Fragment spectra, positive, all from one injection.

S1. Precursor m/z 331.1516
{81.0690, 255}
{83.0845, 289}
{95.0844, 522}
{107.0842, 248}
{109.0998, 1057}
{110.1032, 791}
{123.0790, 261}
{123.1153, 438}
{124.1186, 225}
{135.1168, 232}
{149.1328, 224}
{152.1520, 240}
{166.0946, 222}
{232.2142, 556}
{250.2240, 246}
{268.2355, 286}
{275.0890, 10000} [C13H16NaO5+ (C4H8 lost)]
{278.2193, 258}
{287.1615, 326}
{296.2298, 475}
{314.2401, 423}
{331.1526, 4060} [C17H24NaO5+ precursor]
Result: Ion C17H24NaO5+, likely [M+Na]+ of C17H24O5; structure open. Eluted at 573 s.

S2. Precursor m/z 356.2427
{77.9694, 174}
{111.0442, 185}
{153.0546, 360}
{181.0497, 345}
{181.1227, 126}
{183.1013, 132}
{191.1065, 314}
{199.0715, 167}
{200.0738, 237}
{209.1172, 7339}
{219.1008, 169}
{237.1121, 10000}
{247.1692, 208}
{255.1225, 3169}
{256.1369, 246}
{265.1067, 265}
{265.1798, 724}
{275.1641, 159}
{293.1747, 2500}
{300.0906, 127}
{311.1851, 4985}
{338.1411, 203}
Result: Ion C19H34NO5+, likely [M+NH4]+ of C19H30O5; structure open. Eluted at 550 s.

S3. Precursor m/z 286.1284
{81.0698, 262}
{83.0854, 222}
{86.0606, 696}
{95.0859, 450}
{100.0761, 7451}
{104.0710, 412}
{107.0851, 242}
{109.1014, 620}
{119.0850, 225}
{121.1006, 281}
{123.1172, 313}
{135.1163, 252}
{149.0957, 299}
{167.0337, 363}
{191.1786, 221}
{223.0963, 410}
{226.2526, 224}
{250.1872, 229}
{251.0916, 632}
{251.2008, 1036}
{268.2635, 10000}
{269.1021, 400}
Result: Fragments with one fitting formula: 109.1014 C8H13+, 100.0761 C5H10NO+, 86.0606 C4H8NO+. Eluted at 579 s.

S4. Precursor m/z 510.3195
{81.0706, 128}
{86.0970, 1943} [C5H12N+]
{95.0863, 260}
{97.0651, 233}
{99.0444, 129}
{104.1074, 10000} [C5H14NO+]
{109.1014, 153}
{111.0808, 111}
{123.0806, 248}
{124.9999, 934} [C2H6O4P+]
{125.0966, 108}
{137.0962, 131}
{153.0908, 145}
{184.0733, 8774} [C5H15NO4P+]
{327.2544, 164}
{492.3080, 488}
{510.3202, 2910} [C24H49NO8P+ precursor]
Result: A weak lead: LPC 16:1;O, C24H48NO8P, [M+H]+. Eluted at 577 s.

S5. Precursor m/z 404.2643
{81.0704, 232}
{83.0498, 620} [C5H7O+]
{95.0860, 869} [C7H11+]
{97.0653, 807} [C6H9O+]
{99.0445, 1208} [C5H7O2+]
{99.0809, 10000} [C6H11O+]
{101.0601, 3823} [C5H9O2+]
{109.1013, 345}
{111.0809, 457} [C7H11O+]
{115.0756, 278}
{121.1014, 428}
{123.0805, 577}
{125.0963, 253}
{139.1119, 515} [C9H15O+]
{141.0911, 269}
{155.1067, 231}
{157.0857, 238}
{175.0155, 1971}
{231.0782, 403}
{275.0677, 594}
{331.1303, 5469}
{387.1931, 2343}
Result: Ion C20H38NO7+, likely [M+NH4]+ of C20H34O7; structure open. Eluted at 574 s.

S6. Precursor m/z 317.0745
{88.0762, 488}
{95.0860, 491} [C7H11+]
{97.0653, 454} [C6H9O+]
{101.0601, 1837} [C5H9O2+]
{106.0866, 1139}
{119.0857, 1287} [C9H11+ (C5H11BrO3 lost)]
{120.0936, 787}
{121.1014, 656}
{123.0806, 4558}
{125.0963, 595} [C8H13O+ (C6H9BrO2 lost)]
{159.1168, 1205} [C12H15+ (C2H7BrO3 lost)]
{161.0960, 525} [C11H13O+ (C3H9BrO2 lost)]
{163.1116, 419} [C11H15O+ (C3H7BrO2 lost)]
{184.1247, 822}
{199.0117, 1558} [C9H12Br+ (C5H10O3 lost)]
{200.9909, 10000} [C8H10BrO+ (C6H12O2 lost)]
{201.1275, 601} [C14H17O+ (H5BrO2 lost)]
{241.0221, 3389} [C11H14BrO+ (C3H8O2 lost)]
{261.1099, 600}
{263.0431, 1007} [C14H16Br+ (3 H2O lost)]
{281.0539, 710} [C14H18BrO+ (2 H2O lost)]
{299.0645, 489} [C14H20BrO2+ (H2O lost)]
Result: Ion C14H22BrO3+, likely [M+H]+ of C14H21BrO3; structure open. Eluted at 591 s.

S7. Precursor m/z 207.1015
{81.0704, 906} [C6H9+ (C6H6O3 lost)]
{93.0703, 825} [C7H9+ (C5H6O3 lost)]
{95.0860, 1187} [C7H11+ (C5H4O3 lost)]
{105.0702, 851} [C8H9+ (C4H6O3 lost)]
{107.0860, 2338} [C8H11+ (C4H4O3 lost)]
{109.1014, 1746} [C8H13+ (C4H2O3 lost)]
{119.0857, 3086} [C9H11+ (C3H4O3 lost)]
{121.1014, 1606}
{123.0807, 1157}
{123.1170, 1108} [C9H15+ (C3O3 lost)]
{133.1012, 2214} [C10H13+ (C2H2O3 lost)]
{137.0961, 1137}
{147.1167, 1547}
{149.1325, 10000}
{151.0755, 1072} [C9H11O2+ (C3H4O lost)]
{151.1116, 1129} [C10H15O+ (C2O2 lost)]
{161.0962, 1065} [C11H13O+ (CH2O2 lost)]
{165.0910, 1549} [C10H13O2+ (C2H2O lost)]
{179.1066, 2632} [C11H15O2+ (CO lost)]
{189.0907, 1688} [C12H13O2+ (H2O lost)]
{189.1638, 3152}
{207.1016, 7163} [C12H15O3+ precursor]
Result: Composition C12H15O3+; not identified further. Eluted at 568 s.

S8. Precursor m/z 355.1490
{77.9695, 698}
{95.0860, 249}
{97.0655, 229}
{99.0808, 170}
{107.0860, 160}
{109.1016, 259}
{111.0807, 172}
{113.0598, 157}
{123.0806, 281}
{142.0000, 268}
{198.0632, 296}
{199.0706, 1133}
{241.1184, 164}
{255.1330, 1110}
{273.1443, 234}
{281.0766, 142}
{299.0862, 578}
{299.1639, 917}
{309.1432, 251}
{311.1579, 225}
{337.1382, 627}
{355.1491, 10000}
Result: Fragments with one fitting formula: 113.0598 C6H9O2+, 111.0807 C7H11O+, 109.1016 C8H13+, 107.0860 C8H11+, 99.0808 C6H11O+, 97.0655 C6H9O+, 95.0860 C7H11+. Eluted at 561 s.

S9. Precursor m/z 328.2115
{107.0859, 1122} [C8H11+]
{139.0390, 6074} [C7H7O3+ (C10H23NO2 lost)]
{149.0961, 4524} [C10H13O+ (C7H17NO4 lost)]
{153.0546, 795} [C8H9O3+ (C9H21NO2 lost)]
{163.1116, 720} [C11H15O+ (C6H15NO4 lost)]
{165.0910, 714} [C10H13O2+ (C7H17NO3 lost)]
{181.0495, 9712}
{191.1066, 2075}
{199.0601, 8179} [C9H11O5+ (C8H19N lost)]
{201.1638, 2107} [C15H21+ (C2H9NO5 lost)]
{209.1172, 10000} [C12H17O3+ (C5H13NO2 lost)]
{215.1430, 1009} [C15H19O+ (C2H11NO4 lost)]
{219.1016, 1255}
{229.1587, 5645} [C16H21O+ (CH9NO4 lost)]
{237.1121, 8594}
{247.1693, 3596} [C16H23O2+ (CH7NO3 lost)]
{255.1226, 2343} [C13H19O5+ (C4H11N lost)]
{257.1536, 2542} [C17H21O2+ (H9NO3 lost)]
{265.1797, 2385}
{275.1640, 9492}
{293.1746, 8296} [C17H25O4+ (H2O + NH3 lost)]
{311.1851, 6670}
Result: Ion formula probably C17H30NO5+. This ion alone may not settle the call. Eluted at 548 s.

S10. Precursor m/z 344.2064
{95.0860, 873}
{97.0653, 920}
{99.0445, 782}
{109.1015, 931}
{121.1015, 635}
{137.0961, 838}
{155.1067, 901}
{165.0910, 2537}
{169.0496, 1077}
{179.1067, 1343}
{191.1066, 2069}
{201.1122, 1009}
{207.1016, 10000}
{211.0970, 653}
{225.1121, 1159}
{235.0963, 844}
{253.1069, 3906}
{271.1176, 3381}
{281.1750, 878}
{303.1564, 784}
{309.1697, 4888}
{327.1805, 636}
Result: Composition C17H30NO6+; not identified further. This scan alone may not settle the call. Much of the strong signal is not assigned to this ion. Eluted at 551 s.

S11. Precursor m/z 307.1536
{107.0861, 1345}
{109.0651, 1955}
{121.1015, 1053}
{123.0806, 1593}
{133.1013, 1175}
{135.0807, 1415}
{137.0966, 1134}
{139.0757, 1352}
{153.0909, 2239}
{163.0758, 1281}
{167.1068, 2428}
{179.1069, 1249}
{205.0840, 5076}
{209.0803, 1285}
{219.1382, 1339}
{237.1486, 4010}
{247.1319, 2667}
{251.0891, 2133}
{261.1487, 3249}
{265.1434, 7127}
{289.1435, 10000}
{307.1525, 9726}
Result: Neutral losses: H2O to 289.1435, C2H2O to 265.1434, CH2O2 to 261.1487. Fragments with one fitting formula: 135.0807 C9H11O+, 133.1013 C10H13+, 109.0651 C7H9O+, 107.0861 C8H11+. Eluted at 543 s.

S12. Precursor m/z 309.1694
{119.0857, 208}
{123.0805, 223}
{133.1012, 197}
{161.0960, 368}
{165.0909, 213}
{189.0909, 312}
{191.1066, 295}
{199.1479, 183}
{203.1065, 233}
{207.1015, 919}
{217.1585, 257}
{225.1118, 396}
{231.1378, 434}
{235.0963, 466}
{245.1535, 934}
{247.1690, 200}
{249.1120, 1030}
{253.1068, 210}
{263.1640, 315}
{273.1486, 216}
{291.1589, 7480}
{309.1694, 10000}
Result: Ion C17H25O5+, likely [M+H]+ of C17H24O5; structure open. Eluted at 546 s.

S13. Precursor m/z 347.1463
{80.9483, 186}
{81.0703, 106} [C6H9+]
{95.0858, 115} [C7H11+]
{97.0653, 143} [C6H9O+]
{99.0446, 103} [C5H7O2+]
{109.0652, 110} [C7H9O+]
{109.1015, 176} [C8H13+]
{111.0808, 86} [C7H11O+]
{113.0601, 102} [C6H9O2+]
{119.0858, 79} [C9H11+]
{121.1013, 115}
{123.0806, 299}
{159.1172, 144} [C12H15+ (C5H9NaO6 lost)]
{161.1237, 84}
{178.0600, 245}
{192.0758, 452}
{193.0836, 1525} [C9H14NaO3+ (C8H10O3 lost)]
{247.0933, 94}
{262.0817, 120}
{283.0863, 251}
{291.0841, 474} [C13H16NaO6+ (C4H8 lost)]
{347.1465, 10000} [C17H24NaO6+ precursor]
Result: Ion C17H24NaO6+, likely [M+Na]+ of C17H24O6; structure open. Eluted at 534 s.

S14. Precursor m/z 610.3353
{86.0970, 1495} [C5H12N+]
{89.0602, 105}
{104.1075, 252}
{125.0001, 617} [C2H6O4P+]
{184.0734, 10000} [C5H15NO4P+]
{356.1523, 111}
{610.3370, 1205} [C28H53NO11P+ precursor]
Result: A weak lead: PS 22:1;O, C28H52NO11P, [M+H]+. Eluted at 532 s.

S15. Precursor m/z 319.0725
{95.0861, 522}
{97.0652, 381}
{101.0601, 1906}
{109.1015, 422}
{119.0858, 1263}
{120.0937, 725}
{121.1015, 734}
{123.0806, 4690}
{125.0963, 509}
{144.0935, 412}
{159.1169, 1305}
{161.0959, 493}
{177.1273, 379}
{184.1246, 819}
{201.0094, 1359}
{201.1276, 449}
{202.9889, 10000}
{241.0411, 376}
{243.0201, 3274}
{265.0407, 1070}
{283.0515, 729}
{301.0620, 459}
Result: Neutral losses: 3 H2O to 265.0407. Fragments with one fitting formula: 159.1169 C12H15+, 119.0858 C9H11+, 101.0601 C5H9O2+, 95.0861 C7H11+. Ranked ion formulas (unconfirmed): C13H16N2NaO4S+ (score 0.10, explains 90%). Eluted at 592 s.

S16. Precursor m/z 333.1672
{95.0860, 820} [C7H11+]
{97.0653, 903} [C6H9O+]
{99.0807, 555} [C6H11O+]
{107.0857, 533} [C8H11+]
{109.1016, 687} [C8H13+]
{117.0547, 557} [C5H9O3+]
{119.0857, 756} [C9H11+]
{121.1013, 486}
{123.0805, 920}
{133.1011, 1285} [C10H13+]
{137.0961, 1855}
{143.0855, 865} [C11H11+ (C6H15NaO5 lost)]
{147.1169, 662} [C11H15+ (C6H11NaO5 lost)]
{157.1011, 824} [C12H13+ (C5H13NaO5 lost)]
{158.1090, 3521} [C12H14+•]
{161.0960, 648} [C11H13O+ (C6H13NaO4 lost)]
{175.1115, 1083} [C12H15O+ (C5H11NaO4 lost)]
{200.9908, 2196}
{237.0273, 1011}
{255.0377, 1904}
{315.1953, 490}
{333.1670, 10000} [C17H26NaO5+ precursor]
Result: Ion formula probably C17H26NaO5+. Eluted at 589 s.

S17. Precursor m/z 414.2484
{81.0705, 670} [C6H9+]
{93.0705, 357}
{95.0860, 903} [C7H11+]
{97.0653, 914} [C6H9O+]
{99.0809, 4375} [C6H11O+]
{107.0858, 385}
{109.0652, 951} [C7H9O+]
{109.1016, 700} [C8H13+]
{111.0808, 611} [C7H11O+]
{123.0807, 711}
{127.0756, 7915} [C7H11O2+]
{139.0756, 357}
{145.0860, 3779} [C7H13O3+]
{151.0756, 539} [C9H11O2+]
{153.0909, 652} [C9H13O2+]
{169.0862, 591} [C9H13O3+]
{197.0809, 3076} [C10H13O4+]
{225.1483, 925} [C13H21O3+ (C8H15NO4 lost)]
{235.0967, 540}
{277.1433, 669}
{305.1388, 972}
{323.1489, 10000}
Result: Ion formula probably C21H36NO7+. Eluted at 595 s.

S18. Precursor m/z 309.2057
{97.0653, 597} [C6H9O+]
{119.0857, 645} [C9H11+ (C9H18O4 lost)]
{123.0806, 812}
{133.1012, 1044} [C10H13+ (C8H16O4 lost)]
{141.0910, 594} [C8H13O2+ (C10H16O2 lost)]
{161.0961, 776} [C11H13O+ (C7H16O3 lost)]
{165.0910, 791} [C10H13O2+ (C8H16O2 lost)]
{179.1066, 1021} [C11H15O2+ (C7H14O2 lost)]
{189.0914, 1069}
{189.1273, 2484} [C13H17O+ (C5H12O3 lost)]
{203.1070, 745}
{203.1431, 1888} [C14H19O+ (C4H10O3 lost)]
{207.1016, 6514} [C12H15O3+ (C6H14O lost)]
{225.1121, 902} [C12H17O4+ (C6H12 lost)]
{231.1379, 7329} [C15H19O2+ (C3H10O2 lost)]
{235.0964, 2937}
{249.1483, 3374} [C15H21O3+ (C3H8O lost)]
{253.1067, 1315}
{263.1641, 4631} [C16H23O3+ (C2H6O lost)]
{291.1595, 10000}
{291.1946, 1587}
{309.2044, 1575} [C18H29O4+ precursor]
Result: Composition C18H29O4+; not identified further. Eluted at 566 s.

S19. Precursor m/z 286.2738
{81.0690, 160}
{85.1003, 261}
{86.0591, 1992}
{86.0649, 320}
{95.0844, 227}
{100.0746, 1642}
{104.0695, 627}
{107.0842, 135}
{109.0999, 192}
{113.0585, 177}
{121.0998, 179}
{135.1171, 316}
{151.1477, 195}
{191.1436, 159}
{209.1530, 254}
{250.1880, 131}
{251.1653, 164}
{251.2001, 461}
{268.2304, 365}
{268.2634, 10000} [C17H34NO+ (H2O lost)]
{269.1749, 244}
{286.2743, 6865} [C17H36NO2+ precursor]
Result: Ion formula probably C17H36NO2+. This spectrum alone may not be enough to confirm it. Eluted at 565 s.

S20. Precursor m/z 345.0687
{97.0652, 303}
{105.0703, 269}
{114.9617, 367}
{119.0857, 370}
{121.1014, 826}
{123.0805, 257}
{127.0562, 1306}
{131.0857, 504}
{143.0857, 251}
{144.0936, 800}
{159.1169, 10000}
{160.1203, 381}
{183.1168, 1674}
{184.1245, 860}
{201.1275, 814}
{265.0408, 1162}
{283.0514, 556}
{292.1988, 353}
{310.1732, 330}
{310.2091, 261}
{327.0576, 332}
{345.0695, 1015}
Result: Fragments with one fitting formula: 131.0857 C10H11+. Eluted at 534 s.

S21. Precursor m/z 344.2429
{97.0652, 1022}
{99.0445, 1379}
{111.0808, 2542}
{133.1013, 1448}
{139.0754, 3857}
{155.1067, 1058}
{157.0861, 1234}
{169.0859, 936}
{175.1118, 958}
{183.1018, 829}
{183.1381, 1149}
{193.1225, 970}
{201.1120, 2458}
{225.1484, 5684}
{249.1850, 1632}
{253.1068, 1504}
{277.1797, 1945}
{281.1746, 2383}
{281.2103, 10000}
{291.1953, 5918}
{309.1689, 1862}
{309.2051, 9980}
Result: Ion C18H34NO5+, likely [M+NH4]+ of C18H30O5; structure open. Eluted at 565 s.

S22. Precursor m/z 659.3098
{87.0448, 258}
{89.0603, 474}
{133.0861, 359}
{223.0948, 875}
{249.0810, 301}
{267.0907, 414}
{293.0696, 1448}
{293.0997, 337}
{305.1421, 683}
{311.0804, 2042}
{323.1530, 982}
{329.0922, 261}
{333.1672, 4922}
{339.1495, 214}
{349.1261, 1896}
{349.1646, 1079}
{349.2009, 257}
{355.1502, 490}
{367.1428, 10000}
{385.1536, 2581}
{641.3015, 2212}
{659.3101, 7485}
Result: Neutral losses: H2O to 641.3015. Ranked ion formulas (unconfirmed): C32H51O12S+ (score 0.43, explains 93%). Eluted at 550 s.

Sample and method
Acquired on: Q Exactive
Sample metadata: method: positive mode; run type: blank
Title: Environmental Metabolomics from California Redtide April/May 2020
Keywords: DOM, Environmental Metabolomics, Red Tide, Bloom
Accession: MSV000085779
